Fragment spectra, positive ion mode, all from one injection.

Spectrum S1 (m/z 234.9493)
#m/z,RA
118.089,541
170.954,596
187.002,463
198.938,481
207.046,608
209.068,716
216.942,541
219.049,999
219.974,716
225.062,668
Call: Reads as inorganic or metal-containing ion. This scan alone may not settle the call. Confidence 0.64. Elutes at 1.5 min.

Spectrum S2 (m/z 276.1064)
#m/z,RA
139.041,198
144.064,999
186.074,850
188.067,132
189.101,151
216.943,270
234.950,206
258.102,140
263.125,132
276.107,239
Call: Neutral losses: C5H8O4 to 144.064. Elutes at 2.0 min.

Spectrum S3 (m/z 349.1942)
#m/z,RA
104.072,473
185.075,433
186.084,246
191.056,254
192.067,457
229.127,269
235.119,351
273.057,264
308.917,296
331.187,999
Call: Low-mass fragments fit 104.072 C4H10NO2+. Elutes at 2.1 min.

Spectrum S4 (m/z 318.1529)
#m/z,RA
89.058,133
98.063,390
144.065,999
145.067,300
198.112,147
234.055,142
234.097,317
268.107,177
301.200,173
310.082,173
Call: Ion formula probably C14H24NO7+. Some main peaks are unassigned, so the spectrum may be mixed. Elutes at 3.1 min.

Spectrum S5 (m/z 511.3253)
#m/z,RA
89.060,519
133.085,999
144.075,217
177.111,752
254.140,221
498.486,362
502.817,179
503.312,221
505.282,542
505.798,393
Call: Ion formula probably C28H47O8+. Some main peaks are unassigned, so the spectrum may be mixed. Elutes at 3.5 min.

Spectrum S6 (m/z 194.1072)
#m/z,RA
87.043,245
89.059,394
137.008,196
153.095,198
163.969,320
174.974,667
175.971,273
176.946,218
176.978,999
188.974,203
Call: Unknown. Elutes at 4.2 min.

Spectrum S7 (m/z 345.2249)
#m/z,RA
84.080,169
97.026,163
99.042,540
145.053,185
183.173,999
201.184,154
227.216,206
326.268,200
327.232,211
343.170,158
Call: Neutral losses: C6H10O5 to 183.173. Low-mass fragments fit 84.080 C5H10N+. Commonly read as 84.080 (lysine or pipecolate immonium), though other structures fit. Elutes at 4.8 min.

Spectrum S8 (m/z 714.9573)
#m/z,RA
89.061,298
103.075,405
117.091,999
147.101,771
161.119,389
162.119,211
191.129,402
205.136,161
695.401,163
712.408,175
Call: Low-mass fragments fit 89.061 C4H9O2+. Commonly read as 89.061 (polyethylene glycol unit), though other structures fit. Elutes at 5.4 min.

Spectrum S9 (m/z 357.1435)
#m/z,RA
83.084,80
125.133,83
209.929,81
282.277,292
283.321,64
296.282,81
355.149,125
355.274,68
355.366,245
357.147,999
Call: Low-mass fragments fit 125.133 C9H17+, 83.084 C6H11+. Elutes at 5.8 min.

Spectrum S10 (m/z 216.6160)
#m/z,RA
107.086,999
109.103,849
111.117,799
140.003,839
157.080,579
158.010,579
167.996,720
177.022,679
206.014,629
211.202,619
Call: Unassigned. Elutes at 5.9 min.

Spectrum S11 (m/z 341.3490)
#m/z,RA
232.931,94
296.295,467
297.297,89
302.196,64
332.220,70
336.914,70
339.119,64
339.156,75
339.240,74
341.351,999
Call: Ion formula probably C21H45N2O+. This scan alone may not settle the call. Elutes at 6.2 min.

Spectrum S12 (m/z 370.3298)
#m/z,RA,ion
85.101,16,
114.092,587,C6H12NO+
115.096,30,
132.102,87,C6H14NO2+
211.239,50,
239.237,24,C16H31O+ loss of C6H13NO2
324.323,150,C21H42NO+ loss of CH2O2
325.330,36,
352.317,18,
370.331,999,precursor
Call: Tentatively 6-(hexadecanoylamino)hexanoic acid, CCCCCCCCCCCCCCCC(=O)NCCCCCC(=O)O or a related isomer (C22H43NO3, [M+H]+). Confidence 0.56. Elutes at 6.7 min.
Structure candidates for C22H43NO3 [M+H]+, most likely first: 6-(hexadecanoylamino)hexanoic acid, CCCCCCCCCCCCCCCC(=O)NCCCCCC(=O)O 12% | not listed 88%

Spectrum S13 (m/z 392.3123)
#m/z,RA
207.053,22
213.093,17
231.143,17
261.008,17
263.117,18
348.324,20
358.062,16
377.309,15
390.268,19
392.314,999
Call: Ion formula probably C22H43NNaO3+. Another ion of the same compound would help confirm this. Elutes at 6.7 min.

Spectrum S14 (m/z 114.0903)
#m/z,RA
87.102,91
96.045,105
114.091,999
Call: Ion formula probably C6H12NO+. Another ion of the same compound would help confirm this. Elutes at 8.6 min.

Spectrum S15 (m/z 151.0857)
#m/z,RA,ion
110.072,211,
133.077,248,C8H9N2+ loss of H2O
151.087,999,precursor
Call: C8H11N2O+; most likely C8H10N2O as [M+H]+. No structure assigned. This scan alone may not settle the call. Confidence 0.73. Elutes at 8.9 min.
Structure candidates for C8H10N2O [M+H]+, most likely first: 2-acetyl-2-azabicyclo[3.1.0]hexane-3-carbonitrile, CC(=O)N1C(C#N)CC2CC21 19% | 3-acetyl-3-azabicyclo[3.1.0]hexane-2-carbonitrile, CC(=O)N1CC2CC2C1C#N 4% | 1-acetyl-3,6-dihydro-2H-pyridine-2-carbonitrile, CC(=O)N1CC=CCC1C#N 4% | not listed 73%

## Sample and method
Species: Homo sapiens
Acquired on: maXis
Clinical group: healthy
Extract: ethanol-water 1:1
Method: C18 reverse phase, ESI positive, maXis
Material: facial skin swab
Project: Shiseido skin samples
Tags: skin, beauty products
